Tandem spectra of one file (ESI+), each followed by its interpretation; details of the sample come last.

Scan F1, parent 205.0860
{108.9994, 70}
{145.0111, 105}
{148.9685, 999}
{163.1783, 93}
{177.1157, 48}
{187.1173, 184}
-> Tentative composition C12H13O3+. A better scan would help confirm this. Some main peaks are unassigned, so the spectrum may be mixed. It comes off at 398 s.

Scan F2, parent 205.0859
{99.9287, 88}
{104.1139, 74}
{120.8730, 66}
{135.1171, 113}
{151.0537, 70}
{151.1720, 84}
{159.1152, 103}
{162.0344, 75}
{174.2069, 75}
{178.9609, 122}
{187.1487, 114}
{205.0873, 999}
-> Tentative composition C12H13O3+. A better scan would help confirm this. It comes off at 373 s.

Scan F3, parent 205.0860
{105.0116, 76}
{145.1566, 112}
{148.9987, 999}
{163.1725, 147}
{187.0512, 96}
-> Tentative composition C12H13O3+. A better scan would help confirm this. Some main peaks are unassigned, so the spectrum may be mixed. It comes off at 350 s.

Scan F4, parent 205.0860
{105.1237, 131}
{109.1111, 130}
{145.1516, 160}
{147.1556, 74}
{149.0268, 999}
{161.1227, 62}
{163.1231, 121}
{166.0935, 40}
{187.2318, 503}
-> The ion is C12H13O3+. A better scan would help confirm this. Some main peaks are unassigned, so the spectrum may be mixed. It comes off at 362 s.

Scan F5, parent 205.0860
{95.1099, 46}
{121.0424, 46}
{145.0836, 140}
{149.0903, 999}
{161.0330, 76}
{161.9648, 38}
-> Tentative composition C12H13O3+. A better scan would help confirm this. Some main peaks are unassigned, so the spectrum may be mixed. It comes off at 386 s.

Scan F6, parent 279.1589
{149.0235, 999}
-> Likely formula C16H22O4 ([M+H]+, ion C16H23O4+). Class: Benzene and substituted derivatives. A better scan would help confirm this. (p = 0.89). It comes off at 391 s.
Fragment ions: 149.0235 = C8H5O3+
Candidates for C16H22O4 [M+H]+, with the chance of each: 0.24 Dibutyl phthalate, CCCCOC(=O)c1ccccc1C(=O)OCCCC | 0.06 Diisobutyl phthalate, CC(C)COC(=O)c1ccccc1C(=O)OCC(C)C | 0.06 Octyl hydrogen phthalate, CCCCCCCCOC(=O)c1ccccc1C(=O)O | 0.64 something else

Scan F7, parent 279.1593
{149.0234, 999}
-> Likely formula C16H22O4 ([M+H]+, ion C16H23O4+). Class: Benzene and substituted derivatives. (p = 0.79). It comes off at 355 s.
Fragment ions: 149.0234 = C8H5O3+
Candidates for C16H22O4 [M+H]+, with the chance of each: 0.25 Octyl hydrogen phthalate, CCCCCCCCOC(=O)c1ccccc1C(=O)O | 0.06 Diisobutyl phthalate, CC(C)COC(=O)c1ccccc1C(=O)OCC(C)C | 0.06 Dibutyl phthalate, CCCCOC(=O)c1ccccc1C(=O)OCCCC | 0.63 something else

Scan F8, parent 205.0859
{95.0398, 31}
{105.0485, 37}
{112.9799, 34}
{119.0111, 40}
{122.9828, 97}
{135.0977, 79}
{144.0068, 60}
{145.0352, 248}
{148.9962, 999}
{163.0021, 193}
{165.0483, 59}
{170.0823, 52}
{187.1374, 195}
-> The ion is C12H13O3+. A better scan would help confirm this. Some main peaks are unassigned, so the spectrum may be mixed. It comes off at 374 s.

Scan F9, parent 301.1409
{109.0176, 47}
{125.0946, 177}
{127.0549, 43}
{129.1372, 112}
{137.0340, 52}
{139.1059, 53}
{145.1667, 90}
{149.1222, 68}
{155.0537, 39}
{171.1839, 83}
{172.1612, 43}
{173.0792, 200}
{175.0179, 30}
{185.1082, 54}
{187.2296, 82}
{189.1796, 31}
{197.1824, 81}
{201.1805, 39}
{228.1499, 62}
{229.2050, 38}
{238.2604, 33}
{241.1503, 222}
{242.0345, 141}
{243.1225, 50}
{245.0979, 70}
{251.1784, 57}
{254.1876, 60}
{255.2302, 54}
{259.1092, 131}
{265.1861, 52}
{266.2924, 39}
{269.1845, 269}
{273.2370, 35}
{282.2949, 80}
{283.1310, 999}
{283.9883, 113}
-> Tentative composition C16H22NaO4+. A better scan would help confirm this. (p = 0.56). It comes off at 405 s.
Fragment ions: 125.0946 = C6H14NaO+ | 127.0549 = C10H7+ | 173.0792 = C6H14NaO4+ | 283.1310 = C16H20NaO3+ (H2O lost)

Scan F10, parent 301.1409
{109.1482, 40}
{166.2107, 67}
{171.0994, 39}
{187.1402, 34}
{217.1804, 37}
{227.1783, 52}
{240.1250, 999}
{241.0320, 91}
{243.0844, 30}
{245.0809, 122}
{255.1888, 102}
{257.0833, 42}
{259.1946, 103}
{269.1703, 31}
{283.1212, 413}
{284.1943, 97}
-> The ion is C16H22NaO4+. This ion alone may not settle the call. Some main peaks are unassigned, so the spectrum may be mixed. It comes off at 381 s.

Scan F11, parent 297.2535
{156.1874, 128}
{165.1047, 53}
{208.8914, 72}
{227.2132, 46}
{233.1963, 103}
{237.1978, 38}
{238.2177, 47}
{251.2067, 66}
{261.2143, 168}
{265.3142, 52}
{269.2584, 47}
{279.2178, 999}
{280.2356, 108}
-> Ranked ion formulas (unconfirmed): C17H33N2O2+ 0.25. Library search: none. It comes off at 365 s.

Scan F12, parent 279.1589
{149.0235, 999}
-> Likely formula C16H22O4 ([M+H]+, ion C16H23O4+). Class: Benzene and substituted derivatives. (p = 0.83). It comes off at 367 s.
Fragment ions: 149.0235 = C8H5O3+
Candidates for C16H22O4 [M+H]+, with the chance of each: 0.26 Dibutyl phthalate, CCCCOC(=O)c1ccccc1C(=O)OCCCC | 0.06 Diisobutyl phthalate, CC(C)COC(=O)c1ccccc1C(=O)OCC(C)C | 0.06 Octyl hydrogen phthalate, CCCCCCCCOC(=O)c1ccccc1C(=O)O | 0.62 something else

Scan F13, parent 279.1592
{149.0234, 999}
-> Likely formula C16H22O4 ([M+H]+, ion C16H23O4+). Class: Benzene and substituted derivatives. A better scan would help confirm this. (p = 0.89). It comes off at 379 s.
Fragment ions: 149.0234 = C8H5O3+
Candidates for C16H22O4 [M+H]+, with the chance of each: 0.29 Dibutyl phthalate, CCCCOC(=O)c1ccccc1C(=O)OCCCC | 0.05 Octyl hydrogen phthalate, CCCCCCCCOC(=O)c1ccccc1C(=O)O | 0.05 Diisobutyl phthalate, CC(C)COC(=O)c1ccccc1C(=O)OCC(C)C | 0.61 something else

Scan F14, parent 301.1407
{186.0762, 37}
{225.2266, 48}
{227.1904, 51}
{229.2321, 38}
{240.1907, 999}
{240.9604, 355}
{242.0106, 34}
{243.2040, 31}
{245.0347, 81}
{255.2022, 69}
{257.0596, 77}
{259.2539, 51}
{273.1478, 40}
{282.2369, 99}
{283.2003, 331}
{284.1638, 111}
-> Tentative composition C16H22NaO4+. A better scan would help confirm this. Some main peaks are unassigned, so the spectrum may be mixed. It comes off at 357 s.

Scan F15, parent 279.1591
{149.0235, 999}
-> Likely formula C16H22O4 ([M+H]+, ion C16H23O4+). Class: Benzene and substituted derivatives. (p = 0.83). It comes off at 402 s.
Fragment ions: 149.0235 = C8H5O3+
Candidates for C16H22O4 [M+H]+, with the chance of each: 0.26 Dibutyl phthalate, CCCCOC(=O)c1ccccc1C(=O)OCCCC | 0.07 Diisobutyl phthalate, CC(C)COC(=O)c1ccccc1C(=O)OCC(C)C | 0.06 Octyl hydrogen phthalate, CCCCCCCCOC(=O)c1ccccc1C(=O)O | 0.61 something else

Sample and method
Mass spectrometer: LTQ Velos ETD
Run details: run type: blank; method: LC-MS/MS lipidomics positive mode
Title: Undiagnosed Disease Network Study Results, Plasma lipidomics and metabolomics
